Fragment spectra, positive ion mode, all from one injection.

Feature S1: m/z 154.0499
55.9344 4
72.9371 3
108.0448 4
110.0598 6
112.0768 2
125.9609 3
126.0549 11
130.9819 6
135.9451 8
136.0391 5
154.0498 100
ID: Mass differences fit H2O to 136.0391, CO to 126.0549, CO2 to 110.0598, CH2O2 to 108.0448. Fragments: 136.0391 C7H6NO2+, 126.0549 C6H8NO2+, 110.0598 C6H8NO+, 108.0448 C6H6NO+. Likely formula C7H7NO3 ([M+H]+, ion C7H8NO3+). RT 85 s.

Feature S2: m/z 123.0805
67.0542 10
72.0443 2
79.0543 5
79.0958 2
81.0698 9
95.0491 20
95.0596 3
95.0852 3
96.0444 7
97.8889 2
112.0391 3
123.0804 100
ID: Mass differences fit CO to 95.0852, C2H4 to 95.0491, C2H2O to 81.0698. Assigned ions: 95.0852 C7H11+, 95.0491 C6H7O+, 81.0698 C6H9+, 79.0543 C6H7+, 67.0542 C5H7+. Likely formula C8H10O ([M+H]+, ion C8H11O+). (p = 0.81). RT 86 s.
Candidates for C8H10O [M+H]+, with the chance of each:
  4-Ethylphenol, CCc1ccc(O)cc1 (0.06)
  2-Phenylethanol, OCCc1ccccc1 (0.03)
  2-Ethylphenol, CCc1ccccc1O (0.03)
  other (0.88)

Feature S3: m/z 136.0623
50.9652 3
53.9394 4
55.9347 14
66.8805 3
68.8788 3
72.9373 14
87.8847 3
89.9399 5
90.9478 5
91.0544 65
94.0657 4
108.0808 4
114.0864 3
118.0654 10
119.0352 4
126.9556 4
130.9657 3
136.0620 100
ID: Composition C5H6N5+; not identified further. RT 89 s.

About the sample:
Sample origin: Mus musculus
Instrument: Q Exactive
Title: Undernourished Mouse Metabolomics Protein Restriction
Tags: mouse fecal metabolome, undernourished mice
